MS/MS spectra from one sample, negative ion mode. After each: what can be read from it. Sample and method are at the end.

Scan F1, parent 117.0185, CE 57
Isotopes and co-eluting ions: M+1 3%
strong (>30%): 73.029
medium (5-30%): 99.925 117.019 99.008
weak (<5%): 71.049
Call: Likely Succinic acid, O=C(O)CCC(=O)O (C4H6O4, [M-H]-). (p = 0.75). Retention 55 s.
Possible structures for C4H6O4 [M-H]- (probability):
Succinic acid, O=C(O)CCC(=O)O (0.75)
other (0.25)
Fragment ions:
73.029 C3H5O2- (CO2 lost)
99.008 C4H3O3- (H2O lost)
117.019 C4H5O4- precursor

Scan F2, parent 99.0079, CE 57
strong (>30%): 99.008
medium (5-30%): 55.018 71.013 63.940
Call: Ion formula probably C4H3O3-. (p = 0.54). Retention 57 s.
Possible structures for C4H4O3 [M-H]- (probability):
Succinic anhydride, O=C1CCC(=O)O1 (0.41)
other (0.59)
Fragment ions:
55.018 C3H3O- (CO2 lost)
71.013 C3H3O2- (CO lost)
99.008 C4H3O3- precursor

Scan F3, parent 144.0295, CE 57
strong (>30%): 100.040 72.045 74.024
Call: Likely formula C5H7NO4 ([M-H]-, ion C5H6NO4-). (p = 0.88). Retention 57 s.
Possible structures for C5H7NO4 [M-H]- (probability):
2-(2-oxopropanoylamino)acetic acid, CC(=O)C(=O)NCC(=O)O (0.18)
2-(oxaldehydoylamino)propanoic acid, CC(NC(=O)C=O)C(=O)O (0.04)
other (0.78)
Fragment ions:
72.045 C3H6NO- (C2O3 lost)
74.024 C2H4NO2- (C3H2O2 lost)
100.040 C4H6NO2- (CO2 lost)

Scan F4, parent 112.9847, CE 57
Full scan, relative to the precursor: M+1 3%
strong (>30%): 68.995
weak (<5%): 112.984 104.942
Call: Likely Trifluoroacetic acid, O=C(O)C(F)(F)F (C2HF3O2, [M-H]-). Likely class: Carboxylic acids and derivatives. A better scan would help confirm this. (p = 0.77). Retention 51 s.
Possible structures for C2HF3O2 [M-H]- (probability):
Trifluoroacetic acid, O=C(O)C(F)(F)F (0.77)
other (0.23)
Fragment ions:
68.995 CF3- (CO2 lost)
112.984 C2F3O2- precursor

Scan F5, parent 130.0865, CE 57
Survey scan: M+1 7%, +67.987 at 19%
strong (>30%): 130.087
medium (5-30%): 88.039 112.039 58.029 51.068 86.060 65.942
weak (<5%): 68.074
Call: Ion formula probably C6H12NO2-. Retention 52 s.

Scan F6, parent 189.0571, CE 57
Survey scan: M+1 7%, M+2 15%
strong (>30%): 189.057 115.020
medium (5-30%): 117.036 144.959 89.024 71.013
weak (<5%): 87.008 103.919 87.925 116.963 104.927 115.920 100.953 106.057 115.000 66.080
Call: Unknown. Retention 54 s.

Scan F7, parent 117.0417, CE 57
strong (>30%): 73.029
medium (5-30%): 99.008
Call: Ion formula probably C2H5N4O2-. A better scan would help confirm this. (p = 0.75) The spectrum may be mixed. Retention 57 s.
Possible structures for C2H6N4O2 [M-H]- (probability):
Biurea, NC(=O)NNC(N)=O (0.18)
other (0.82)

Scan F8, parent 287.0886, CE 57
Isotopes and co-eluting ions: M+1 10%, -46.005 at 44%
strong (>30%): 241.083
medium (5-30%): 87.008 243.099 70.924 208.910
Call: Ion formula probably C9H20O8P-. (p = 0.51). Retention 51 s.
Fragment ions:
87.008 C3H3O3-
241.083 C8H18O6P- (CH2O2 lost)
243.099 C8H20O6P- (CO2 lost)

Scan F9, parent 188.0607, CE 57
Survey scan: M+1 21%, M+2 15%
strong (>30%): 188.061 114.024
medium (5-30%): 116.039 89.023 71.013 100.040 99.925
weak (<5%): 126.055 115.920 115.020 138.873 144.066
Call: Unknown. Retention 60 s.

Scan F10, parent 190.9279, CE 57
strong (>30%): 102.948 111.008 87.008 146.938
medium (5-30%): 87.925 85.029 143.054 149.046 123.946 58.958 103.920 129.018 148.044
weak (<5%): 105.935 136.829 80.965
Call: Likely inorganic or metal-containing ion. (p = 0.80) The spectrum may be mixed. Retention 50 s.

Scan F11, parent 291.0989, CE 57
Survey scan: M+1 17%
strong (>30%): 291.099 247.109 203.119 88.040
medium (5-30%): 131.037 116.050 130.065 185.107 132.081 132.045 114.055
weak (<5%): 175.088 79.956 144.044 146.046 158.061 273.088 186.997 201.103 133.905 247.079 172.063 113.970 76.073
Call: Ion formula probably C14H15N2O5-. (p = 0.56). Retention 53 s.
Fragment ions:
88.040 C3H6NO2-
114.055 C5H8NO2-
116.050 C8H6N-
130.065 C9H8N-
132.045 C8H6NO-
132.081 C9H10N-
144.044 C9H6NO-
146.046 C5H8NO4-
158.061 C10H8NO-
185.107 C12H13N2-
201.103 C12H13N2O- (C2H2O4 lost)
203.119 C12H15N2O- (C2O4 lost)
247.109 C13H15N2O3- (CO2 lost)
273.088 C14H13N2O4- (H2O lost)
291.099 C14H15N2O5- precursor

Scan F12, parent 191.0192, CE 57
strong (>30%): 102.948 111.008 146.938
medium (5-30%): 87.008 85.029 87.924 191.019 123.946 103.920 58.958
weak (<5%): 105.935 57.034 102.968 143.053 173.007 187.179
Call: The ion is C6H7O7-. Much of the strong signal is not assigned to this ion. The spectrum may be mixed. Retention 53 s.

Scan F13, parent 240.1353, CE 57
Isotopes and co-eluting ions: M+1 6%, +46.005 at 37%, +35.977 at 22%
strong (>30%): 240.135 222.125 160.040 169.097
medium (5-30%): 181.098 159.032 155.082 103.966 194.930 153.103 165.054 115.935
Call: [M-H]- of C11H19N3O3; a weak lead is CC(C)CC1NC(=O)C(CCC(N)=O)NC1=O or something close to it. Likely class: Carboxylic acids and derivatives. (p = 0.56). Retention 51 s.
Possible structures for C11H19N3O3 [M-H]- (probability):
CC(C)CC1NC(=O)C(CCC(N)=O)NC1=O (0.56)
3-(5-butan-2-yl-3,6-dioxopiperazin-2-yl)propanamide, CCC(C)C1NC(=O)C(CCC(N)=O)NC1=O (in silico) (0.04)
other (0.40)
Fragment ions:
153.103 C8H13N2O- (C3H5NO2 lost)
155.082 C7H11N2O2- (C4H7NO lost)
165.054 C9H9O3- (C2H9N3 lost)
169.097 C8H13N2O2- (C3H5NO lost)
181.098 C9H13N2O2- (C2H5NO lost)
222.125 C11H16N3O2- (H2O lost)
240.135 C11H18N3O3- precursor

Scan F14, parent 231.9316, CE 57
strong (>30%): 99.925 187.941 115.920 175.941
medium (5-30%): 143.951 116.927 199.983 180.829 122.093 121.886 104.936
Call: Likely inorganic or metal-containing ion. (p = 0.80). Retention 54 s.

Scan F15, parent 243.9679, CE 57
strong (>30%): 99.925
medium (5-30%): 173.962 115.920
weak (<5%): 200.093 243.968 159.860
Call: Likely inorganic or metal-containing ion. (p = 0.80). Retention 60 s.

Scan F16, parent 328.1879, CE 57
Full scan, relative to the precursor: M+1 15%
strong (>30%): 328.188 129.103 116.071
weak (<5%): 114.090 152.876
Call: Ion formula probably C15H26N3O5-. (p = 0.81). Retention 51 s.
Fragment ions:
114.090 C6H12NO-
116.071 C5H10NO2-
129.103 C6H13N2O-
328.188 C15H26N3O5- precursor

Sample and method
Mass spectrometer: Thermo Q Exactive HF hybrid Orbitrap
Treatment: Carisoprodol
Run type: medium control
Medium: Brain Heart Infusion
Dose: 20 µM
Material: bacterial growth medium
This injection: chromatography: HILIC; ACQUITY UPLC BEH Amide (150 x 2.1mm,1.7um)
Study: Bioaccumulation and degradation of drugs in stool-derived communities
